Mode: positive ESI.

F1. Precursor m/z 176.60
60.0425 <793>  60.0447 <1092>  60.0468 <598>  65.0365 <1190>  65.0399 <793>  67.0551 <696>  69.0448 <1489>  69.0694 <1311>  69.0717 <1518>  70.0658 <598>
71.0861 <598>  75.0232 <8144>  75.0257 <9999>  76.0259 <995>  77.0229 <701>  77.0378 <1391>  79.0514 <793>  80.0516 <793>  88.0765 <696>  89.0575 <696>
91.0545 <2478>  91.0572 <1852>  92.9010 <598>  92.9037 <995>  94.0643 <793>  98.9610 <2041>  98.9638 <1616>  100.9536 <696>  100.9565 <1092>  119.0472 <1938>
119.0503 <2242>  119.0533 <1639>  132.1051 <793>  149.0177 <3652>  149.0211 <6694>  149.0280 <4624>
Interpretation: Unassigned. It comes off at 14.0 min.

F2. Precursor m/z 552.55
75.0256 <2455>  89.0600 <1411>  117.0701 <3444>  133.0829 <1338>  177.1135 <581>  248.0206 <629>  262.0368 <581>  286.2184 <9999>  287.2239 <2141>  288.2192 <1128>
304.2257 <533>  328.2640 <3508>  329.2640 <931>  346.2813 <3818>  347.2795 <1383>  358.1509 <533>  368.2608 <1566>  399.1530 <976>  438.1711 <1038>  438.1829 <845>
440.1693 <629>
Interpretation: By mass alone: 117.0701 C9H9+, 89.0600 C4H9O2+. It comes off at 14.1 min.

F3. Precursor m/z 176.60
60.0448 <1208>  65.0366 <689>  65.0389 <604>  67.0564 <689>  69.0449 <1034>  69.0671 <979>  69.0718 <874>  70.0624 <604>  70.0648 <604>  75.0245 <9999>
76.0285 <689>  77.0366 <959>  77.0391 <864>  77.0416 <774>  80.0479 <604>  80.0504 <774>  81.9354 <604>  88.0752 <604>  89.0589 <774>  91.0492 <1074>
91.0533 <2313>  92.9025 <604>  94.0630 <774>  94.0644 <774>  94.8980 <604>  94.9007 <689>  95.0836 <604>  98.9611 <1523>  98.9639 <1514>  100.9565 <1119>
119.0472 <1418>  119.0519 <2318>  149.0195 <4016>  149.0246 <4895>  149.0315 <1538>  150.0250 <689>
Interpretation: Unassigned. It comes off at 14.1 min.

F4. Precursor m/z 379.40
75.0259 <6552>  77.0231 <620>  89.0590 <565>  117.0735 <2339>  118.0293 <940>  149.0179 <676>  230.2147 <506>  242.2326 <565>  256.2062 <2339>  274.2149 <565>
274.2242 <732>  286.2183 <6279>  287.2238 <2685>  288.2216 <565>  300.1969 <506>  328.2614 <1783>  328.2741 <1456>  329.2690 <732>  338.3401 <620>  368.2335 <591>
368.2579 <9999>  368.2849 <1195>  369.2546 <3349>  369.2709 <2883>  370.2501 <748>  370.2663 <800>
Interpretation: By mass alone: 77.0231 C2H5O3+. It comes off at 14.1 min.

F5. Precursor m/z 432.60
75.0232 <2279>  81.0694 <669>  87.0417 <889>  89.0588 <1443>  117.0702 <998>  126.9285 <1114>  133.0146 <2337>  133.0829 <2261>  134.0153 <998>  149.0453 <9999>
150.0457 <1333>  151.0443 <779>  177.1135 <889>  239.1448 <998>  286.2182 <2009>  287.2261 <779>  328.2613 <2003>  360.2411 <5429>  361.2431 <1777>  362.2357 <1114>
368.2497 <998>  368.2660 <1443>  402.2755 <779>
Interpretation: By mass alone: 117.0702 C9H9+. It comes off at 14.0 min.

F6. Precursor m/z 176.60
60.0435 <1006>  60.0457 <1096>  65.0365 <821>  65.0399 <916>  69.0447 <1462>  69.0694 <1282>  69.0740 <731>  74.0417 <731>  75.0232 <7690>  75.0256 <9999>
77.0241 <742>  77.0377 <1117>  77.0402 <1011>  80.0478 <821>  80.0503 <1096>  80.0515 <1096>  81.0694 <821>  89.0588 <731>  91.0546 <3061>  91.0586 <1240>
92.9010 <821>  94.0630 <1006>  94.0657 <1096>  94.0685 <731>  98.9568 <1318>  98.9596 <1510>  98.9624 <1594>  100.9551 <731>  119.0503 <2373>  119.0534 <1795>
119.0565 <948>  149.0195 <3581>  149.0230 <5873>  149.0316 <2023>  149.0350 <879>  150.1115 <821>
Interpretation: Unassigned. It comes off at 14.1 min.

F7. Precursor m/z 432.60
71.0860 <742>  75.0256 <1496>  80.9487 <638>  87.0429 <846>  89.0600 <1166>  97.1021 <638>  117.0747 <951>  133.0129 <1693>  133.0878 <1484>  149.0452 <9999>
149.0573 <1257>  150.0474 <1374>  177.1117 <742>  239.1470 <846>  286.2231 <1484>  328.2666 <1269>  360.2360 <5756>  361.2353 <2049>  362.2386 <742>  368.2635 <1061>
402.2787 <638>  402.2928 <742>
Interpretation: By mass alone: 89.0600 C4H9O2+, 71.0860 C5H11+. It comes off at 14.1 min.

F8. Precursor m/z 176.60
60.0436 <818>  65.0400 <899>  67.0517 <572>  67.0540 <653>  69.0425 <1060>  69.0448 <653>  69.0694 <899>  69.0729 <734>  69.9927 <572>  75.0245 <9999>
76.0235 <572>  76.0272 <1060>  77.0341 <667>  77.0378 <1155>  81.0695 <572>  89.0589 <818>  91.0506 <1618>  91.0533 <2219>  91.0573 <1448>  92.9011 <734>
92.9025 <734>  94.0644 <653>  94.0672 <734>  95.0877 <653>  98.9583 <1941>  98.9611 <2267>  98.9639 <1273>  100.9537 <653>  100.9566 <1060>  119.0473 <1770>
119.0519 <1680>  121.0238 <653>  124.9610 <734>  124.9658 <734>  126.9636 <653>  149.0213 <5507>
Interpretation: No annotation. It comes off at 14.0 min.

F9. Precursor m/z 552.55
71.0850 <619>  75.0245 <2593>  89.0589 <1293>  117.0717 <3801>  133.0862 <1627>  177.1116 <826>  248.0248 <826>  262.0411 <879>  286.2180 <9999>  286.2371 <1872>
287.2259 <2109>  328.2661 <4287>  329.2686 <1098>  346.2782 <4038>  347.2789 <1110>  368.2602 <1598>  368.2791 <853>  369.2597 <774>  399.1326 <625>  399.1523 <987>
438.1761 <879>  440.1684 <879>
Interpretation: By mass alone: 133.0862 C6H13O3+. It comes off at 14.1 min.

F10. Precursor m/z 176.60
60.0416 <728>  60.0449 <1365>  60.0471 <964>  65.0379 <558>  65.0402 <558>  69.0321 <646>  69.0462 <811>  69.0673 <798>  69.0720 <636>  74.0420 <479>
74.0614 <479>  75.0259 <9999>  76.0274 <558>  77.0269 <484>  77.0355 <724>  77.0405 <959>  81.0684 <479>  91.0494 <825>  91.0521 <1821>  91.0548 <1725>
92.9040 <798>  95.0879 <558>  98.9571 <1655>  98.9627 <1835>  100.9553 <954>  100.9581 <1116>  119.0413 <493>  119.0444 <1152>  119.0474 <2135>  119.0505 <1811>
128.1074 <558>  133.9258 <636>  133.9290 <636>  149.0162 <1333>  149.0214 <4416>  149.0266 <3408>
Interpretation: Unassigned. It comes off at 14.1 min.

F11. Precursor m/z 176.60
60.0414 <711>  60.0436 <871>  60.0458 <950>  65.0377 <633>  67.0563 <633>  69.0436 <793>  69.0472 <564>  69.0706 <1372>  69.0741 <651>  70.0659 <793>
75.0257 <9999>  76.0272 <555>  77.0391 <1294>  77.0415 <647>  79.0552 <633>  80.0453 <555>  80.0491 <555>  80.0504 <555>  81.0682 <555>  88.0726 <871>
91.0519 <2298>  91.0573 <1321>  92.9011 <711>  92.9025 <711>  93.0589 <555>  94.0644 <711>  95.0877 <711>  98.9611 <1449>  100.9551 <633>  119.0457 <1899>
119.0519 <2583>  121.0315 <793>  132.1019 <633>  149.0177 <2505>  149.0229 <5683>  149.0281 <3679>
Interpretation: Unknown. It comes off at 14.1 min.

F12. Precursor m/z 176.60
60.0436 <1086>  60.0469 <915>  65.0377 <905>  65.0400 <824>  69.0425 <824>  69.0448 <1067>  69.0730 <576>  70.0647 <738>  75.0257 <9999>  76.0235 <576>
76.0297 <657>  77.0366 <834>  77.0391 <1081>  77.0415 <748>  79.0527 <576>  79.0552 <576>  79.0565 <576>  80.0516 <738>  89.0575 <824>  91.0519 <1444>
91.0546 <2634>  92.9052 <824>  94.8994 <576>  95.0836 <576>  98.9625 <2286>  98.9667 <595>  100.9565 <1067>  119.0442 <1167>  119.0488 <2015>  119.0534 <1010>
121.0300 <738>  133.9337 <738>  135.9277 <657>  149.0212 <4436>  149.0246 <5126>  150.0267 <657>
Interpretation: No annotation. It comes off at 14.1 min.

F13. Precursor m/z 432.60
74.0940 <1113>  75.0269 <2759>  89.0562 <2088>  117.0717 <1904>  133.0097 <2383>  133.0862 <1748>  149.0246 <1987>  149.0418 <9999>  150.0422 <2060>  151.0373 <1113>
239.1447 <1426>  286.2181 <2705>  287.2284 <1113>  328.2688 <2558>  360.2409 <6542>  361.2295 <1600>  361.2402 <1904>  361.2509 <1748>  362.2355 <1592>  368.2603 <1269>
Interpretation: By mass alone: 133.0862 C6H13O3+. It comes off at 14.1 min.

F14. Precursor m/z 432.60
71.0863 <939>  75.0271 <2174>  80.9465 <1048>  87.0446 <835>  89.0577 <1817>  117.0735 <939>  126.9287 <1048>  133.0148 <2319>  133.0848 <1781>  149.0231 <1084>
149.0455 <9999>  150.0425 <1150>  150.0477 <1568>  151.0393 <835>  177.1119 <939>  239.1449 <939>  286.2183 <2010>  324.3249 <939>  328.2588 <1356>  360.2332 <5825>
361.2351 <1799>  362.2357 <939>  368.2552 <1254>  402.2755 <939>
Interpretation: By mass alone: 149.0455 C6H5N4O+, 87.0446 C4H7O2+. It comes off at 14.1 min.

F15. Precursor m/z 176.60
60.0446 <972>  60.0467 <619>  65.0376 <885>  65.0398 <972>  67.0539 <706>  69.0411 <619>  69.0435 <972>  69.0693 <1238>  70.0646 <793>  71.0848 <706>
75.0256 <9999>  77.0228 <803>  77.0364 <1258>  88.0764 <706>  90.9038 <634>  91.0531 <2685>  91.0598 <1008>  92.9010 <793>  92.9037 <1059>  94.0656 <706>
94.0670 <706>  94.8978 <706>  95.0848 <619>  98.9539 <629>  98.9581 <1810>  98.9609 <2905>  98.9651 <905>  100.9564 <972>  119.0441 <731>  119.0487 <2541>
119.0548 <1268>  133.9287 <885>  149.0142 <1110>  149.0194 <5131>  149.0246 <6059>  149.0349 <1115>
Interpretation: Unknown. It comes off at 14.1 min.

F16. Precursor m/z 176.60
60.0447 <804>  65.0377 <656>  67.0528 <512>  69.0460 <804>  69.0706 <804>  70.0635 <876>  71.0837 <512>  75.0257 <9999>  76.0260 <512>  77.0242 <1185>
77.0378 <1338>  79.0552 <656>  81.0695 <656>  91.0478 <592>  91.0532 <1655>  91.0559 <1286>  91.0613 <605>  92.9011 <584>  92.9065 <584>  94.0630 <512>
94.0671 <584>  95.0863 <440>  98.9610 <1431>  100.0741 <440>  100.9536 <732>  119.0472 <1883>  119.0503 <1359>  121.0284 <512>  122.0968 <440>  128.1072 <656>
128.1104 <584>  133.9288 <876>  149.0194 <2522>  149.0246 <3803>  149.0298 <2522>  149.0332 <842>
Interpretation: Unknown. It comes off at 14.1 min.

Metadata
Study organism: Water
Study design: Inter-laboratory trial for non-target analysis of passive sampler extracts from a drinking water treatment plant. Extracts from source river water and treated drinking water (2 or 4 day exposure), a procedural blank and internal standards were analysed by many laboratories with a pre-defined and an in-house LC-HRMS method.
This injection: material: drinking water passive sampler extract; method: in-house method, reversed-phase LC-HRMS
